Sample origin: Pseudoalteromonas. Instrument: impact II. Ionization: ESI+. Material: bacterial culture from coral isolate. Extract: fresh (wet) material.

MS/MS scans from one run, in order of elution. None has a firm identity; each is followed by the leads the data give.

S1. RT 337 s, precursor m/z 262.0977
262.097:100[C16H12N3O+ (precursor)] 235.087:3[C15H11N2O+ (HCN lost)] 219.092:11[C15H11N2+ (HNCO lost)] 218.080:5 217.076:30[C15H9N2+ (CH3NO lost)] 137.005:4 136.061:3 120.080:2 107.049:5[C7H7O+] 86.097:3
ID: Tentatively 10H-indolo[3,2-b]quinoline-11-carboxamide, NC(=O)c1c2ccccc2nc2c1[nH]c1ccccc12 (C16H11N3O, [M+H]+). Estimated probability 0.62.
Candidates for C16H11N3O [M+H]+, with the chance of each: 10H-indolo[3,2-b]quinoline-11-carboxamide, NC(=O)c1c2ccccc2nc2c1[nH]c1ccccc12 (0.62); other (0.38)

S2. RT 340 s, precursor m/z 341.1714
341.172:100[C16H25N2O6+ (precursor)] 323.160:11[C16H23N2O5+ (H2O lost)] 240.124:11[C12H18NO4+] 195.121:12 194.118:68[C11H16NO2+] 176.108:41[C11H14NO+] 166.123:12[C10H16NO+] 152.071:31[C8H10NO2+] 151.076:13[C9H11O2+] 134.060:9[C8H8NO+] 130.051:8[C5H8NO3+] 106.065:10[C7H8N+] 86.096:17[C5H12N+] 72.081:8[C4H10N+]
ID: Ion C16H25N2O6+, likely [M+H]+ of C16H24N2O6; structure open. Likely class: Carboxylic acids and derivatives. Estimated probability 0.73.

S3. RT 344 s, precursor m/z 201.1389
201.138:100[C13H17N2+ (precursor)] 173.103:4 172.099:34[C11H12N2+•] 171.092:68[C11H11N2+ (C2H6 lost)] 158.084:10[C10H10N2+•] 157.077:2 145.076:14[C9H9N2+ (C4H8 lost)] 119.068:3 118.085:4 118.065:25[C8H8N+ (C5H9N lost)] 117.057:3 91.054:9[C7H7+] 86.096:4[C5H12N+] 72.081:4[C4H10N+]
ID: Tentatively 2-butan-2-yl-5-phenyl-1H-imidazole, CCC(C)c1ncc(-c2ccccc2)[nH]1 (C13H16N2, [M+H]+). Likely class: Azoles. Estimated probability 0.68.
Candidates for C13H16N2 [M+H]+, with the chance of each: 2-butan-2-yl-5-phenyl-1H-imidazole, CCC(C)c1ncc(-c2ccccc2)[nH]1 (0.68); 2-(2-methylpropyl)-5-phenyl-1H-imidazole, CC(C)Cc1ncc(-c2ccccc2)[nH]1 (0.04); other (0.28)

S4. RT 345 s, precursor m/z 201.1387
201.139:100[C13H17N2+ (precursor)] 173.103:3 172.099:36[C11H12N2+•] 171.092:67[C11H11N2+ (C2H6 lost)] 158.084:10[C10H10N2+•] 157.077:2 145.076:12[C9H9N2+ (C4H8 lost)] 132.102:2 119.069:2 118.065:23[C8H8N+ (C5H9N lost)] 117.057:3 91.054:8[C7H7+] 86.096:3[C5H12N+] 72.081:3
ID: Tentatively 2-butan-2-yl-5-phenyl-1H-imidazole, CCC(C)c1ncc(-c2ccccc2)[nH]1 (C13H16N2, [M+H]+). Likely class: Azoles. Estimated probability 0.68.
Candidates for C13H16N2 [M+H]+, with the chance of each: 2-butan-2-yl-5-phenyl-1H-imidazole, CCC(C)c1ncc(-c2ccccc2)[nH]1 (0.68); 2-(2-methylpropyl)-5-phenyl-1H-imidazole, CC(C)Cc1ncc(-c2ccccc2)[nH]1 (0.04); other (0.28)

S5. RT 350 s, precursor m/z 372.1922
372.191:32[C20H26N3O4+ (precursor)] 275.140:10[C15H19N2O3+ (C5H7NO lost)] 257.128:41[C15H17N2O2+] 242.150:13[C11H20N3O3+] 229.134:12[C14H17N2O+] 201.138:27[C13H17N2+] 200.128:10[C10H18NO3+] 132.081:100[C9H10N+] 128.071:61[C6H10NO2+] 105.070:10[C8H9+] 100.075:9[C5H10NO+] 86.097:22[C5H12N+] 84.081:11[C5H10N+] 70.065:25[C4H8N+]
ID: Ion C20H26N3O4+, likely [M+H]+ of C20H25N3O4; structure open. Likely class: Carboxylic acids and derivatives. Estimated probability 0.72.

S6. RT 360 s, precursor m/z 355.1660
355.165:100[C20H23N2O4+ (precursor)] 309.161:16 266.120:6 192.103:9[C11H14NO2+] 129.103:5[C6H13N2O+] 120.081:5[C8H10N+] 94.065:10[C6H8N+] 86.097:13[C5H12N+]
ID: Composition C20H23N2O4+; not identified further. Estimated probability 0.98.

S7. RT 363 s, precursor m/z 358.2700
316.148:6 245.186:8[C12H25N2O3+] 227.175:39[C12H23N2O2+] 201.123:6[C9H17N2O3+] 199.180:42[C11H23N2O+] 173.128:13[C8H17N2O2+] 132.101:6[C6H14NO2+] 120.081:5[C8H10N+] 116.070:28[C5H10NO2+] 86.096:100[C5H12N+] 72.081:9[C4H10N+] 70.066:10[C4H8N+]
ID: Ion C18H36N3O4+, likely [M+H]+ of C18H35N3O4; structure open. Estimated probability 0.96.
Candidates for C18H35N3O4 [M+H]+, with the chance of each: Leu-leu-leu, CC(C)CC(N)C(=O)NC(CC(C)C)C(=O)NC(CC(C)C)C(=O)O (0.15); Ile-Ile-Ile, CCC(C)C(N)C(=O)NC(C(=O)NC(C(=O)O)C(C)CC)C(C)CC (0.04); other (0.81)

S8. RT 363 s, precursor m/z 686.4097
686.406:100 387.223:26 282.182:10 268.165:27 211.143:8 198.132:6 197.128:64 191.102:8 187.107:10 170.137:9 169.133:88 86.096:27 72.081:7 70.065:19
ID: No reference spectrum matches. No formula scored well. Low-mass fragments fit 169.133 C9H17N2O+, 86.096 C5H12N+, 72.081 C4H10N+, 70.065 C4H8N+. Commonly read as 86.096 (leucine or isoleucine immonium), 70.065 (proline immonium), though other structures fit.

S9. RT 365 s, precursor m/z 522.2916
522.291:14[C25H40N5O7+ (precursor)] 420.232:6 419.229:25[C21H31N4O5+] 350.208:6[C18H28N3O4+] 320.160:28[C16H22N3O4+] 247.145:7[C14H19N2O2+] 219.149:10[C13H19N2O+] 203.139:14[C9H19N2O3+] 173.092:32[C7H13N2O3+] 145.097:33[C6H13N2O2+] 121.085:6 120.080:100[C8H10N+] 86.096:10[C5H12N+] 72.081:12[C4H10N+]
ID: Best ion formula, uncertain: C25H40N5O7+. This ion alone may not settle the call. Estimated probability 0.88.

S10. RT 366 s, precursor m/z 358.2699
245.186:10[C12H25N2O3+] 228.178:5 227.175:31[C12H23N2O2+] 200.185:4 199.180:32[C11H23N2O+] 173.128:4[C8H17N2O2+] 154.123:5[C9H16NO+] 128.082:10[C5H10N3O+] 116.070:9[C5H10NO2+] 87.099:6 86.096:100[C5H12N+] 86.060:5[C4H8NO+] 72.081:5[C4H10N+] 70.065:5[C4H8N+]
ID: Ion C18H36N3O4+, likely [M+H]+ of C18H35N3O4; structure open. Estimated probability 0.97.
Candidates for C18H35N3O4 [M+H]+, with the chance of each: Leu-leu-leu, CC(C)CC(N)C(=O)NC(CC(C)C)C(=O)NC(CC(C)C)C(=O)O (0.15); Ile-Ile-Ile, CCC(C)C(N)C(=O)NC(C(=O)NC(C(=O)O)C(C)CC)C(C)CC (0.04); other (0.81)

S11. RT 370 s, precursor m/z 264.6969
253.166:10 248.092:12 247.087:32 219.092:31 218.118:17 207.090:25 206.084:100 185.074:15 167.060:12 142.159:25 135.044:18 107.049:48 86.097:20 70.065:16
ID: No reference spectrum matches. No formula scored well.

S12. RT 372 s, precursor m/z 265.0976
265.097:100[C16H13N2O2+ (precursor)] 248.092:6 247.088:18 219.092:17[C15H11N2+ (CH2O2 lost)] 218.116:7 207.090:19 206.084:55[C14H10N2+•] 185.071:5[C11H9N2O+ (C5H4O lost)] 167.060:8[C11H7N2+ (C5H6O2 lost)] 142.159:11 135.044:8[C8H7O2+] 107.049:17[C7H7O+] 86.096:11 70.065:4
ID: Tentatively Perlolyrine, OCc1ccc(-c2nccc3c2[nH]c2ccccc23)o1 (C16H12N2O2, [M+H]+). Estimated probability 0.51.
Candidates for C16H12N2O2 [M+H]+, with the chance of each: Perlolyrine, OCc1ccc(-c2nccc3c2[nH]c2ccccc23)o1 (0.51); other (0.49)

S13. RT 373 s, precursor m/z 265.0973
265.097:100[C16H13N2O2+ (precursor)] 253.167:7 247.087:20[C16H11N2O+ (H2O lost)] 219.092:15[C15H11N2+ (CH2O2 lost)] 218.118:5 207.090:17 206.084:59[C14H10N2+•] 185.072:5 167.062:8 142.159:8 135.045:7[C8H7O2+] 107.049:15[C7H7O+] 86.097:10 70.065:6
ID: Tentatively Perlolyrine, OCc1ccc(-c2nccc3c2[nH]c2ccccc23)o1 (C16H12N2O2, [M+H]+). Estimated probability 0.51.
Candidates for C16H12N2O2 [M+H]+, with the chance of each: Perlolyrine, OCc1ccc(-c2nccc3c2[nH]c2ccccc23)o1 (0.51); other (0.49)

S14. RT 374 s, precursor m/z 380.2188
380.219:16[C19H30N3O5+ (precursor)] 362.207:8[C19H28N3O4+ (H2O lost)] 250.126:11 249.124:53[C13H17N2O3+] 233.150:25[C10H21N2O4+] 221.128:32[C12H17N2O2+] 176.107:23[C11H14NO+] 136.076:11[C8H10NO+] 136.061:10[C4H10NO4+] 132.101:11[C6H14NO2+] 128.071:8[C6H10NO2+] 120.081:100[C8H10N+] 86.096:18[C5H12N+] 74.060:11[C3H8NO+]
ID: [M+H]+ of C19H29N3O5; a weak lead is Phe-Leu-Thr, CC(C)CC(NC(=O)C(N)Cc1ccccc1)C(=O)NC(C(=O)O)C(C)O or something close to it. Estimated probability 0.52.

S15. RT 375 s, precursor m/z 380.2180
380.218:14[C19H30N3O5+ (precursor)] 362.207:5[C19H28N3O4+ (H2O lost)] 250.126:6 249.123:49[C13H17N2O3+] 233.149:23[C10H21N2O4+] 222.133:4 221.129:28[C12H17N2O2+] 176.107:24[C11H14NO+] 136.062:7 132.102:10[C6H14NO2+] 121.084:9 120.081:100[C8H10N+] 86.097:14[C5H12N+] 74.059:11[C3H8NO+]
ID: [M+H]+ of C19H29N3O5; a weak lead is Phe-Leu-Thr, CC(C)CC(NC(=O)C(N)Cc1ccccc1)C(=O)NC(C(=O)O)C(C)O or something close to it. Estimated probability 0.52.

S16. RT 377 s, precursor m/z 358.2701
245.185:11[C12H25N2O3+] 228.180:6 227.176:35[C12H23N2O2+] 227.033:3 199.181:28[C11H23N2O+] 173.128:4[C8H17N2O2+] 132.103:4 120.082:4 87.100:4 86.096:100[C5H12N+] 84.081:3 72.081:4[C4H10N+] 70.065:7[C4H8N+]
ID: Ion C18H36N3O4+, likely [M+H]+ of C18H35N3O4; structure open. Estimated probability 0.98.
Candidates for C18H35N3O4 [M+H]+, with the chance of each: Leu-leu-leu, CC(C)CC(N)C(=O)NC(CC(C)C)C(=O)NC(CC(C)C)C(=O)O (0.15); Ile-Ile-Ile, CCC(C)C(N)C(=O)NC(C(=O)NC(C(=O)O)C(C)CC)C(C)CC (0.04); other (0.81)

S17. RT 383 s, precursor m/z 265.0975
265.097:100[C16H13N2O2+ (precursor)] 253.165:4 248.093:5 247.088:20 219.092:14[C15H11N2+ (CH2O2 lost)] 218.118:5 207.090:18 206.084:57[C14H10N2+•] 185.071:5[C11H9N2O+ (C5H4O lost)] 167.061:7[C11H7N2+ (C5H6O2 lost)] 142.159:7 135.044:6[C8H7O2+] 107.049:13[C7H7O+] 86.096:8
ID: Tentatively Perlolyrine, OCc1ccc(-c2nccc3c2[nH]c2ccccc23)o1 (C16H12N2O2, [M+H]+). Estimated probability 0.53.
Candidates for C16H12N2O2 [M+H]+, with the chance of each: Perlolyrine, OCc1ccc(-c2nccc3c2[nH]c2ccccc23)o1 (0.53); other (0.47)

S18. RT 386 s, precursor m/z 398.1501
398.149:47[C16H24N5O5S+ (precursor)] 267.110:11 266.107:82[C11H16N5OS+] 256.167:3 248.098:14[C7H14N5O5+] 231.070:4[C11H11N4S+] 201.122:3 184.046:4 183.052:7 182.050:100[C6H8N5S+] 128.071:3 120.081:4 86.097:5[C5H12N+] 72.080:7[C4H10N+]
ID: Tentatively 2-Methylthioribosyl-trans-zeatin, CSc1nc(NCC=C(C)CO)c2ncn(C3OC(CO)C(O)C3O)c2n1 (C16H23N5O5S, [M+H]+). Estimated probability 0.69.
Candidates for C16H23N5O5S [M+H]+, with the chance of each: 2-Methylthioribosyl-trans-zeatin, CSc1nc(NCC=C(C)CO)c2ncn(C3OC(CO)C(O)C3O)c2n1 (0.69); other (0.31)

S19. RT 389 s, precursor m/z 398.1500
398.150:43[C16H24N5O5S+ (precursor)] 267.110:11 266.107:73[C11H16N5OS+] 248.097:15[C11H14N5S+] 231.071:7 194.050:3 184.046:3 183.053:8 182.050:100[C6H8N5S+]
ID: Tentatively 2-Methylthioribosyl-trans-zeatin, CSc1nc(NCC=C(C)CO)c2ncn(C3OC(CO)C(O)C3O)c2n1 (C16H23N5O5S, [M+H]+). Estimated probability 0.69.
Candidates for C16H23N5O5S [M+H]+, with the chance of each: 2-Methylthioribosyl-trans-zeatin, CSc1nc(NCC=C(C)CO)c2ncn(C3OC(CO)C(O)C3O)c2n1 (0.69); other (0.31)

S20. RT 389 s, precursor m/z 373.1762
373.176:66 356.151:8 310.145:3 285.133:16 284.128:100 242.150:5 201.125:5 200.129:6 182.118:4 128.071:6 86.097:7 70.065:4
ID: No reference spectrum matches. No formula scored well. Low-mass fragments fit 128.071 C6H10NO2+, 86.097 C5H12N+.

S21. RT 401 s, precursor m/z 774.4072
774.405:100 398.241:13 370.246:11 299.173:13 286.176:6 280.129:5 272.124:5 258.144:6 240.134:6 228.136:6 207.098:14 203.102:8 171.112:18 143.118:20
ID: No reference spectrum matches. No formula scored well. Low-mass fragments fit 143.118 C7H15N2O+.

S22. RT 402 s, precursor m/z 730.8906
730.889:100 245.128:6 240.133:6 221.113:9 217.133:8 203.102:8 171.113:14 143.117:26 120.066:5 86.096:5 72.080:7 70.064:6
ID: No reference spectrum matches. No formula scored well. Low-mass fragments fit 171.113 C8H15N2O2+, 120.066 C4H10NO3+, 70.064 C4H8N+. Commonly read as 70.064 (proline immonium), though other structures fit.

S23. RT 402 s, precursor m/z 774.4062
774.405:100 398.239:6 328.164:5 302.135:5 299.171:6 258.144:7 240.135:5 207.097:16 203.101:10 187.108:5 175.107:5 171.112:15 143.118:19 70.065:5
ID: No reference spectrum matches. No formula scored well. Low-mass fragments fit 143.118 C7H15N2O+, 70.065 C4H8N+. Commonly read as 70.065 (proline immonium), though other structures fit.

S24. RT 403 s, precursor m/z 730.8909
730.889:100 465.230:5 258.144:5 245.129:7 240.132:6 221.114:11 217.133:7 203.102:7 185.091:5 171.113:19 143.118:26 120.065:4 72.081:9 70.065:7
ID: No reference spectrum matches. No formula scored well. Low-mass fragments fit 171.113 C8H15N2O2+, 143.118 C7H15N2O+, 120.065 C4H10NO3+, 72.081 C4H10N+, 70.065 C4H8N+. Commonly read as 70.065 (proline immonium), though other structures fit.

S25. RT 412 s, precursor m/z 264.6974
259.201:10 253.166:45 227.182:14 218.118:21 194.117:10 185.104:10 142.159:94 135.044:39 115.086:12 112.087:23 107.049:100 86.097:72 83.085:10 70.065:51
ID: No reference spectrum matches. No formula scored well.

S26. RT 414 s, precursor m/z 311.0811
311.081:100[C12H15N4O4S+ (precursor)] 309.178:21 173.059:6 156.077:46[C6H10N3O2+ (*Nc1cc(OC)nc(OC)n1)] 156.011:19[C6H6NO2S+ (*S(=O)(=O)c1ccc(N)cc1)] 154.061:8[C6H8N3O2+ (*Nc1cc(OC)nc(OC)n1)] 121.029:5[C7H5O2+] 116.071:8[C5H10NO2+] 108.044:36[C6H6NO+] 92.049:21[C6H6N+ (*c1ccc(N)cc1)] 86.096:10
ID: [M+H]+ of C12H14N4O4S, probably Sulfadimethoxine, COc1cc(NS(=O)(=O)c2ccc(N)cc2)nc(OC)n1. Likely class: Benzene and substituted derivatives. A better scan would help confirm this. Estimated probability 0.74.
Candidates for C12H14N4O4S [M+H]+, with the chance of each: Sulfadimethoxine, COc1cc(NS(=O)(=O)c2ccc(N)cc2)nc(OC)n1 (0.74); Sulfadoxine, COc1ncnc(NS(=O)(=O)c2ccc(N)cc2)c1OC (0.11); sulphamoprine, COc1cc(OC)nc(NS(=O)(=O)c2ccc(N)cc2)n1 (0.05); other (0.10)

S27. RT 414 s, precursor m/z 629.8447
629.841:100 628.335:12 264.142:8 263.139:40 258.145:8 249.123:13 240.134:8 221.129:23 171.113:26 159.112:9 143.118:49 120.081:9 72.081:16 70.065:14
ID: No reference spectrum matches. No formula scored well. Low-mass fragments fit 171.113 C8H15N2O2+, 143.118 C7H15N2O+, 120.081 C8H10N+, 72.081 C4H10N+, 70.065 C4H8N+. Commonly read as 120.081 (phenylalanine immonium), 70.065 (proline immonium), though other structures fit.

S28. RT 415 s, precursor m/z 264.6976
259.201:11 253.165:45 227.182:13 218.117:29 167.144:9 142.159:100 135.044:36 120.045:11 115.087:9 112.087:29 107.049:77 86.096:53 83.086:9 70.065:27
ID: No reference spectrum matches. No formula scored well.

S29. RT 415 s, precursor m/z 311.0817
311.081:100[C12H15N4O4S+ (precursor)] 309.178:13 246.111:5 223.218:5 173.059:6 157.079:5 156.077:51[C6H10N3O2+ (*Nc1cc(OC)nc(OC)n1)] 156.012:24[C6H6NO2S+ (*S(=O)(=O)c1ccc(N)cc1)] 121.028:5[C7H5O2+] 116.071:12[C5H10NO2+] 108.044:44[C6H6NO+] 92.049:29[C6H6N+ (*c1ccc(N)cc1)] 86.096:9
ID: [M+H]+ of C12H14N4O4S, probably Sulfadimethoxine, COc1cc(NS(=O)(=O)c2ccc(N)cc2)nc(OC)n1. Likely class: Benzene and substituted derivatives. Estimated probability 0.75.
Candidates for C12H14N4O4S [M+H]+, with the chance of each: Sulfadimethoxine, COc1cc(NS(=O)(=O)c2ccc(N)cc2)nc(OC)n1 (0.75); sulphamoprine, COc1cc(OC)nc(NS(=O)(=O)c2ccc(N)cc2)n1 (0.09); Sulfadoxine, COc1ncnc(NS(=O)(=O)c2ccc(N)cc2)c1OC (0.05); other (0.11)
